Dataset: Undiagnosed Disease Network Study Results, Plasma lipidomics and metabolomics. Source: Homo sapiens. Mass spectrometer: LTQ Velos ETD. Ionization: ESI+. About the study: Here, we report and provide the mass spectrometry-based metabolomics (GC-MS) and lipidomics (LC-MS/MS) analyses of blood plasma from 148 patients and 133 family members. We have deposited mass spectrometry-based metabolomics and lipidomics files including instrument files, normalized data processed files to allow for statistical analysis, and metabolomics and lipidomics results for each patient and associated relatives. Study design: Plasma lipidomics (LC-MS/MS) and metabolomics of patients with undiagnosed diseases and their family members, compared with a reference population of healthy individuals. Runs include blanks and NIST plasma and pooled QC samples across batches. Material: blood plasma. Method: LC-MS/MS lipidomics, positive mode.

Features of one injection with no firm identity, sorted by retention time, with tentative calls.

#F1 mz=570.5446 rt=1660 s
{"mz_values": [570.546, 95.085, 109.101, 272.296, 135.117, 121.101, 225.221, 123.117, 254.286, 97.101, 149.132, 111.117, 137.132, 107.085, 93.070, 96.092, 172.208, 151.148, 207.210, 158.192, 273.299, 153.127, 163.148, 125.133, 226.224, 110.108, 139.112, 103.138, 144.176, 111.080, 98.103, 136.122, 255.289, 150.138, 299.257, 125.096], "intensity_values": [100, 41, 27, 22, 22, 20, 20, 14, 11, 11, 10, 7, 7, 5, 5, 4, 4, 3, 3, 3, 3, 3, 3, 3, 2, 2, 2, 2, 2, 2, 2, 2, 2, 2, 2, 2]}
Fragments with one fitting formula: 163.148 C12H19+, 153.127 C10H17O+, 151.148 C11H19+, 149.132 C11H17+, 139.112 C9H15O+, 137.132 C10H17+, 135.117 C10H15+, 125.133 C9H17+, 123.117 C9H15+, 121.101 C9H13+, 111.117 C8H15+, 111.080 C7H11O+, 109.101 C8H13+, 107.085 C8H11+, 97.101 C7H13+, 95.085 C7H11+, 93.070 C7H9+.

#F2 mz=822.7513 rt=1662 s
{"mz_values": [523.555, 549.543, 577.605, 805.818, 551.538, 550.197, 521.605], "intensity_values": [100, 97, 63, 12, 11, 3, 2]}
Tentative composition C51H100NO6+. This scan alone may not settle the call.

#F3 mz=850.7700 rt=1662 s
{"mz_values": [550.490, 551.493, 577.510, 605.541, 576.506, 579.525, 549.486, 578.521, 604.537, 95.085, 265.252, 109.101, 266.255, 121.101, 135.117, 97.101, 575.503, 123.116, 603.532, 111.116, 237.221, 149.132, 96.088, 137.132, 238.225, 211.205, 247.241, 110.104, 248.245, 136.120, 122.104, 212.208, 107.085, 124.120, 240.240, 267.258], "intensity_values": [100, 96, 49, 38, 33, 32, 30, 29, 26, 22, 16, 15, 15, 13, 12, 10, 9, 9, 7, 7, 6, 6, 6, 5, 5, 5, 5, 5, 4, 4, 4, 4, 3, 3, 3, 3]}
Fragments with one fitting formula: 149.132 C11H17+, 137.132 C10H17+, 135.117 C10H15+, 123.116 C9H15+, 121.101 C9H13+, 111.116 C8H15+, 109.101 C8H13+, 97.101 C7H13+, 95.085 C7H11+.

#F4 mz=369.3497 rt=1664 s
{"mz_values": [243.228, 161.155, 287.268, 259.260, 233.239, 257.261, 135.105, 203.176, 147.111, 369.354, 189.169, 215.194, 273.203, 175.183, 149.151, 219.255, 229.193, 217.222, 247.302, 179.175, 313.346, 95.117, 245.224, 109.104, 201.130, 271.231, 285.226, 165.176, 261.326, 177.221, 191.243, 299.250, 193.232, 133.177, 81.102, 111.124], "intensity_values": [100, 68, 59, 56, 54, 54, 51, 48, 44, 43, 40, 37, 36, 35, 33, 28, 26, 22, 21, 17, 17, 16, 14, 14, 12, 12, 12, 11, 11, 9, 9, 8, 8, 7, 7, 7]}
Tentative composition C27H45+. This scan alone may not settle the call. Some main peaks are unassigned, so the spectrum may be mixed.

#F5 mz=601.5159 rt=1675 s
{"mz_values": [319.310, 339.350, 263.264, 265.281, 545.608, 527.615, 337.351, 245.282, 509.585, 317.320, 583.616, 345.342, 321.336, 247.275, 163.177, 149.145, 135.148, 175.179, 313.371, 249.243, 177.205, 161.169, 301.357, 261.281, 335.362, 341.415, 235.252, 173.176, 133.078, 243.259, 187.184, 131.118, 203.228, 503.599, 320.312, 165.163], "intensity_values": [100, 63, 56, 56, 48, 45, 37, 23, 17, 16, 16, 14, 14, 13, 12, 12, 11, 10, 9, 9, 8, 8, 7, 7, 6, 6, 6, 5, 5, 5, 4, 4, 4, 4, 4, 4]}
Tentative composition C39H69O4+. This scan alone may not settle the call.

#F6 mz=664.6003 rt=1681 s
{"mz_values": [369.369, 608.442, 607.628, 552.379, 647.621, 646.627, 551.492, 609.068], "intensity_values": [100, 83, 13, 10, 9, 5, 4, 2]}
Tentative composition C45H78NO2+. This scan alone may not settle the call. Some main peaks are unassigned, so the spectrum may be mixed.

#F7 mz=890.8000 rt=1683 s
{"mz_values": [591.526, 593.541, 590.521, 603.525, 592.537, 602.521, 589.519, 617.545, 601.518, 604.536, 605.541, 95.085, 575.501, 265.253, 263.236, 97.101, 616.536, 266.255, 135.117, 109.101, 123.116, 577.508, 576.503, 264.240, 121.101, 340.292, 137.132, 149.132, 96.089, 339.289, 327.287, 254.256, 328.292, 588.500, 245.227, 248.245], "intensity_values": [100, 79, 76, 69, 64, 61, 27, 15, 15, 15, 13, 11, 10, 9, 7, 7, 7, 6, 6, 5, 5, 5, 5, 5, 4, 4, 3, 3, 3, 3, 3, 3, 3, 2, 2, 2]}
Fragments with one fitting formula: 135.117 C10H15+, 123.116 C9H15+, 109.101 C8H13+, 97.101 C7H13+, 95.085 C7H11+.

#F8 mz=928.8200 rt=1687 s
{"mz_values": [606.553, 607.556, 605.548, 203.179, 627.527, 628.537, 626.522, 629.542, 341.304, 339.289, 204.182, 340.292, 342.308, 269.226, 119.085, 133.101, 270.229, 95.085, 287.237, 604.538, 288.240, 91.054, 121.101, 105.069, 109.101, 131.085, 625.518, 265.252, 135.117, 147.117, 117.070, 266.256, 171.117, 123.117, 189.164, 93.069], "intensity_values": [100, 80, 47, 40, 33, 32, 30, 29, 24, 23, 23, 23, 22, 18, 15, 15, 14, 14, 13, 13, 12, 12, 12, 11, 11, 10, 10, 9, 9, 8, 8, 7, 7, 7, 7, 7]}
The ion is C59H108NO6+. The selected precursor is its M+2 isotope peak.

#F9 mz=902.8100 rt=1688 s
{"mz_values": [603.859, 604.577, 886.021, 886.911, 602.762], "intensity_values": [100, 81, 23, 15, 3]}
Tentative composition C57H108NO6+. This scan alone may not settle the call. Some main peaks are unassigned, so the spectrum may be mixed.

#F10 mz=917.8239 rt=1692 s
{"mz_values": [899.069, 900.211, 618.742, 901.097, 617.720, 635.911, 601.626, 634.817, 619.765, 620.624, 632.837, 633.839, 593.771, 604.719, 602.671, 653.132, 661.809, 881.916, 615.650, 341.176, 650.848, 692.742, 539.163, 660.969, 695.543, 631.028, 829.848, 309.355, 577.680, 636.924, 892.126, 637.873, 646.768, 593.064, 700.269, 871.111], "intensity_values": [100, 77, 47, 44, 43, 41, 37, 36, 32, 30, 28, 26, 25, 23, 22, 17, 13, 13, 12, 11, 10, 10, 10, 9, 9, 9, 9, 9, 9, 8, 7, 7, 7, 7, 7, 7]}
Tentative composition C57H109N2O6+. This scan alone may not settle the call.

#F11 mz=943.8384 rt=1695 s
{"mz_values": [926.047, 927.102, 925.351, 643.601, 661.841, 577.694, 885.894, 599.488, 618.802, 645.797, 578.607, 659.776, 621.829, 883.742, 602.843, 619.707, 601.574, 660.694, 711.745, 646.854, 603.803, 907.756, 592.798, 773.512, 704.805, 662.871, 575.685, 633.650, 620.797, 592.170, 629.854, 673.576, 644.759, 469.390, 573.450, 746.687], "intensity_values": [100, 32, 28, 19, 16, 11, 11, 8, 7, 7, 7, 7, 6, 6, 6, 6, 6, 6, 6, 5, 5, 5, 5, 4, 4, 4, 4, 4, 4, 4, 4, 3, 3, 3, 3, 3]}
Tentative composition C59H111N2O6+. Another ion of the same compound would help confirm this.

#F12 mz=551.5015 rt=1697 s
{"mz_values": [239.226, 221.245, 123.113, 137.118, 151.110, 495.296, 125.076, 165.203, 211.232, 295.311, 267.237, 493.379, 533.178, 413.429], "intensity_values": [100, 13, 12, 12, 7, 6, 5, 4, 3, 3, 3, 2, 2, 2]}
The ion is C35H67O4+. This scan alone may not settle the call.

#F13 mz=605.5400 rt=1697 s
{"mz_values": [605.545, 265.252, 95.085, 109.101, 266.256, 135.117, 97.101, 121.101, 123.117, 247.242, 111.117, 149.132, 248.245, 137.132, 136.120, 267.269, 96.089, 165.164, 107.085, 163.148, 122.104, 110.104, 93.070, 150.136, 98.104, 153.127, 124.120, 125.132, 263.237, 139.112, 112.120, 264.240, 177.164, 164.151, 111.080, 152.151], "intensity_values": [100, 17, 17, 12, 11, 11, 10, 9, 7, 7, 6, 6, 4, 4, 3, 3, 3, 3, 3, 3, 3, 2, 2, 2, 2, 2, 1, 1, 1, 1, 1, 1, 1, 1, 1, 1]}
Fragments with one fitting formula: 165.164 C12H21+, 163.148 C12H19+, 153.127 C10H17O+, 149.132 C11H17+, 139.112 C9H15O+, 137.132 C10H17+, 135.117 C10H15+, 125.132 C9H17+, 123.117 C9H15+, 121.101 C9H13+, 111.117 C8H15+, 111.080 C7H11O+, 109.101 C8H13+, 107.085 C8H11+, 97.101 C7H13+, 95.085 C7H11+, 93.070 C7H9+.

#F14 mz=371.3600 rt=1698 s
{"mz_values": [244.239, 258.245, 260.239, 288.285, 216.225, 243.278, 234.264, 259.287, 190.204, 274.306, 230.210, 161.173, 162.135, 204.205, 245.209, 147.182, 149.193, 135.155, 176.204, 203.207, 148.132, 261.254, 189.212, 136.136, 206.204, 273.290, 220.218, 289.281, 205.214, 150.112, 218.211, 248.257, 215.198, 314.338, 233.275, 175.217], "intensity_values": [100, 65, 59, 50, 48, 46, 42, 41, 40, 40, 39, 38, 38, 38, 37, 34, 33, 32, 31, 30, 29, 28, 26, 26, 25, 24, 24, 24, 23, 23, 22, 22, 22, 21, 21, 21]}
Fragments with one fitting formula: 150.112 C6H16NO3+, 148.132 C7H18NO2+.

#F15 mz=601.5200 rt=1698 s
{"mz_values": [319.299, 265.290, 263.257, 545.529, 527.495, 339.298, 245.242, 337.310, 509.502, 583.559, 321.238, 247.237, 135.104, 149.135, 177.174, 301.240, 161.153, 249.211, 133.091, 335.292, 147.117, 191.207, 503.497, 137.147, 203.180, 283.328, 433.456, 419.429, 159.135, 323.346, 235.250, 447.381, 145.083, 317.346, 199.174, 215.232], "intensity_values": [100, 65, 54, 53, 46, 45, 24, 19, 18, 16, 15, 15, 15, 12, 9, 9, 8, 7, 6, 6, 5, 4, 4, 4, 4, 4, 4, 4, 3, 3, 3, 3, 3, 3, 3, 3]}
Fragments with one fitting formula: 161.153 C9H21O2+, 147.117 C11H15+.
